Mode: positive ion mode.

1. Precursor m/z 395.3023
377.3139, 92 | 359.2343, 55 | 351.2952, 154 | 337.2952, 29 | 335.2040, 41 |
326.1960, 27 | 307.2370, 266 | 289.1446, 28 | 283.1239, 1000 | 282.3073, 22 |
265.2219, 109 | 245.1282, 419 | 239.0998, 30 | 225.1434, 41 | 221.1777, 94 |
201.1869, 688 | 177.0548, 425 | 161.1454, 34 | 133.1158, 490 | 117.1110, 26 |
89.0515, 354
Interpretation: Best ion formula, uncertain: C20H43O7+. This scan alone may not settle the call. Some main peaks are unassigned, so the spectrum may be mixed. Elutes at 287 s.

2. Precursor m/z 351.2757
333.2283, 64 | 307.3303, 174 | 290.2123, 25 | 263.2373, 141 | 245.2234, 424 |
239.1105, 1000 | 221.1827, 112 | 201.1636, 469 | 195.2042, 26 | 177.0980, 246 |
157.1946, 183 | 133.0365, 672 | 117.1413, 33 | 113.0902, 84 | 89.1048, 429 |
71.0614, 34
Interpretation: The ion is C18H39O6+. This scan alone may not settle the call. Some main peaks are unassigned, so the spectrum may be mixed. Elutes at 289 s.

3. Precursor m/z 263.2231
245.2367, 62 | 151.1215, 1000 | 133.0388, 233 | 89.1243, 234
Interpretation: The ion is C14H31O4+. This scan alone may not settle the call. Some main peaks are unassigned, so the spectrum may be mixed. Elutes at 302 s.

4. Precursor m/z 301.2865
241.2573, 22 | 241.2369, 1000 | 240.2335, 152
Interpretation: The ion is C17H37N2O2+. This scan alone may not settle the call. Some main peaks are unassigned, so the spectrum may be mixed. Elutes at 291 s.

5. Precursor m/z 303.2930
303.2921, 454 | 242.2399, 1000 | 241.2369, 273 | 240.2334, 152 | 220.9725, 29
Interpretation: Best ion formula, uncertain: C17H37N2O2+. What was isolated is the M+2 isotope of that ion. Elutes at 301 s.

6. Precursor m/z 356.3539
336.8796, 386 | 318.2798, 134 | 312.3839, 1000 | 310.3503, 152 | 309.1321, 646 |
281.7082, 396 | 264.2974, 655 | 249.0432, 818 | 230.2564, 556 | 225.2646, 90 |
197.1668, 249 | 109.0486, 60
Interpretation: Best ion formula, uncertain: C22H46NO2+. This scan alone may not settle the call. Some main peaks are unassigned, so the spectrum may be mixed. Elutes at 339 s.

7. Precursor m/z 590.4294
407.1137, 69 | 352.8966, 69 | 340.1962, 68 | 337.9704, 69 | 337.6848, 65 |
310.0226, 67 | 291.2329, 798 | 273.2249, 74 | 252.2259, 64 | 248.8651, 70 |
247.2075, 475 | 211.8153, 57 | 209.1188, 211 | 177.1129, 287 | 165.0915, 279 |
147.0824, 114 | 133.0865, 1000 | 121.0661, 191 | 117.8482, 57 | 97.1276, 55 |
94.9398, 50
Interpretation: [M+NH4]+ of C31H56O9; a weak lead is CCCCCCCCCc1ccc(OCCOCCOCCOCCOCCOCCOCCOCCO)cc1 or something close to it. Confidence 0.52. Elutes at 319 s.
Annotated peaks: 121.0661 = C8H9O+; 165.0915 = C10H13O2+; 209.1188 = C12H17O3+; 247.2075 = C17H27O+; 291.2329 = C19H31O2+
Ranked candidates for C31H56O9 [M+NH4]+: 0.29 CCCCCCCCCc1ccc(OCCOCCOCCOCCOCCOCCOCCOCCO)cc1; 0.04 CCC(C)CCC(CC)c1ccc(OCCOCCOCCOCCOCCOCCOCCOCCO)cc1; 0.04 CCCCCCC(C)(C)c1ccc(OCCOCCOCCOCCOCCOCCOCCOCCO)cc1; 0.03 CCCCC(CCCC)c1ccc(OCCOCCOCCOCCOCCOCCOCCOCCO)cc1; 0.60 none of these

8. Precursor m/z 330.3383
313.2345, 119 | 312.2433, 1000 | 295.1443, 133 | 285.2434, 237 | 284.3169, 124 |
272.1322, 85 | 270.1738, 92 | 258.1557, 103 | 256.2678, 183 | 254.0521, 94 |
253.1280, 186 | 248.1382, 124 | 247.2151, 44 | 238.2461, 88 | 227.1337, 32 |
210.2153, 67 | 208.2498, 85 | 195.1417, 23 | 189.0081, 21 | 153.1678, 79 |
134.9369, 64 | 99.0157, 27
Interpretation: Best ion formula, uncertain: C20H44NO2+. This scan alone may not settle the call. Some main peaks are unassigned, so the spectrum may be mixed. Elutes at 298 s.

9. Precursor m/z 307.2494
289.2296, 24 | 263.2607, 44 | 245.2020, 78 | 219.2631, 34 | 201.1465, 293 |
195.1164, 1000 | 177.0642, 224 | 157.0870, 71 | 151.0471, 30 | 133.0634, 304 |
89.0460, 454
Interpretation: The ion is C16H35O5+. This scan alone may not settle the call. Some main peaks are unassigned, so the spectrum may be mixed. Elutes at 294 s.

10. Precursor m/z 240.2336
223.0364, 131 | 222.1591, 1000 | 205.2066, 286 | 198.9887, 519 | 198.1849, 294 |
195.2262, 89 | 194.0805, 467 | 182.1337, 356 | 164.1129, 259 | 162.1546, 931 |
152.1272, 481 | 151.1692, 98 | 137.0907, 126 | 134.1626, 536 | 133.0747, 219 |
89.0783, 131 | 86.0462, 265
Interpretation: Best ion formula, uncertain: C15H30NO+. This scan alone may not settle the call. Some main peaks are unassigned, so the spectrum may be mixed. Elutes at 286 s.

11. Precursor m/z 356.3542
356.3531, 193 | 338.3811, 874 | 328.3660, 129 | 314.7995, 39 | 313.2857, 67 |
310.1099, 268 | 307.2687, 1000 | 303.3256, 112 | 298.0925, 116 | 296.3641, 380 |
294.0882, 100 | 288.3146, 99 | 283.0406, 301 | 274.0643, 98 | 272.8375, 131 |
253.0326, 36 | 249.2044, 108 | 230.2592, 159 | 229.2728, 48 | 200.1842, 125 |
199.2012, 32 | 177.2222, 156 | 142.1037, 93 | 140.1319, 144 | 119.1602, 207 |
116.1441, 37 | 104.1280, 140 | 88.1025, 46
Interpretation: Best ion formula, uncertain: C22H46NO2+. This scan alone may not settle the call. Some main peaks are unassigned, so the spectrum may be mixed. Elutes at 283 s.

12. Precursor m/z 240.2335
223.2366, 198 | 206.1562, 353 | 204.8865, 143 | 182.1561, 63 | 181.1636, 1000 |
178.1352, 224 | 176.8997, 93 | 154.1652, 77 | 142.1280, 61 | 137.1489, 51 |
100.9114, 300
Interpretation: Best ion formula, uncertain: C15H30NO+. This scan alone may not settle the call. Some main peaks are unassigned, so the spectrum may be mixed. Elutes at 317 s.

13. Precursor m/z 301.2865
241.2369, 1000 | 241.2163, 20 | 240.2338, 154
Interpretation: The ion is C17H37N2O2+. This scan alone may not settle the call. Some main peaks are unassigned, so the spectrum may be mixed. Elutes at 317 s.

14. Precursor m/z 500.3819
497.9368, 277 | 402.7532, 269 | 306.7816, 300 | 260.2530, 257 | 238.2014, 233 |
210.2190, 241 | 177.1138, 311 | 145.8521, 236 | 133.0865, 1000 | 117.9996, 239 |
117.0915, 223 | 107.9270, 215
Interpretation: The ion is C24H54NO9+. This scan alone may not settle the call. Elutes at 284 s.

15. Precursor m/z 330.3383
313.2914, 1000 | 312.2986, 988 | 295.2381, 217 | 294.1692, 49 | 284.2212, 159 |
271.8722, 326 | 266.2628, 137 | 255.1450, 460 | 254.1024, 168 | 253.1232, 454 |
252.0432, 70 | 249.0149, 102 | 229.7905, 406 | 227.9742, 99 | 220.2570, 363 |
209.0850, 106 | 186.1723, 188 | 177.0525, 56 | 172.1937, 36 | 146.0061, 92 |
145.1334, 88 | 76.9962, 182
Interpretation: Best ion formula, uncertain: C20H44NO2+. This scan alone may not settle the call. Some main peaks are unassigned, so the spectrum may be mixed. Elutes at 321 s.

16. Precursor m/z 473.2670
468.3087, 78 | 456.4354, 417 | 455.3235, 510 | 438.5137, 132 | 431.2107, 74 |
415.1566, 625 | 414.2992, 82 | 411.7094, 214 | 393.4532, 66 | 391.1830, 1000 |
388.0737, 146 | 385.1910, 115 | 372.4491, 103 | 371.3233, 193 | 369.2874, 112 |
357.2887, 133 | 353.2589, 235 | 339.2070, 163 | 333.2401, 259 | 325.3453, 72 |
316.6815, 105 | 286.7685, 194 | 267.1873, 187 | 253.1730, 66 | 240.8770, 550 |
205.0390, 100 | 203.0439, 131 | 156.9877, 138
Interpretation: Best ion formula, uncertain: C26H37N2O6+. This scan alone may not settle the call. Some main peaks are unassigned, so the spectrum may be mixed. Elutes at 316 s.

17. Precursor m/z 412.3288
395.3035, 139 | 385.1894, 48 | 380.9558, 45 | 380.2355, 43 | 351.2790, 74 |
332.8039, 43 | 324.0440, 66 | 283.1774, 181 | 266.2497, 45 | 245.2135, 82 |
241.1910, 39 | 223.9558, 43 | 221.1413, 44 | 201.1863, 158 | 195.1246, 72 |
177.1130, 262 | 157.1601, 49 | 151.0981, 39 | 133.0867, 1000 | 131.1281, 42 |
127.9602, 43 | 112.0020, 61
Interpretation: Tentatively CCCCCCCCOCCOCCOCCOCCOCCOCCO (C20H42O7, [M+NH4]+). Likely class: Organooxygen compounds. Confidence 0.52. Elutes at 291 s.
Annotated peaks: 133.0867 = C6H13O3+; 157.1601 = C10H21O+; 177.1130 = C8H17O4+; 201.1863 = C12H25O2+; 266.2497 = C17H32NO+; 283.1774 = C12H27O7+
Ranked candidates for C20H42O7 [M+NH4]+: 0.52 CCCCCCCCOCCOCCOCCOCCOCCOCCO; 0.48 none of these

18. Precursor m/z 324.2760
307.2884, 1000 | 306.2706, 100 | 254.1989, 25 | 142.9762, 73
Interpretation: Best ion formula, uncertain: C16H38NO5+. This ion alone may not settle the call. Some main peaks are unassigned, so the spectrum may be mixed. Elutes at 297 s.

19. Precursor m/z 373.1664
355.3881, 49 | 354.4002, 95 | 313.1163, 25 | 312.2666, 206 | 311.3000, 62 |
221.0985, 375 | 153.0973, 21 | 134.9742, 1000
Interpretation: Best ion formula, uncertain: C21H25O6+. This scan alone may not settle the call. Some main peaks are unassigned, so the spectrum may be mixed. Elutes at 320 s.

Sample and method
Source: Homo sapiens
Acquired on: LTQ Orbitrap Velos
Time: 48 h
Treatment: viral protein NSP6 plasmid
Material: cells
Strain: HEK293T
Data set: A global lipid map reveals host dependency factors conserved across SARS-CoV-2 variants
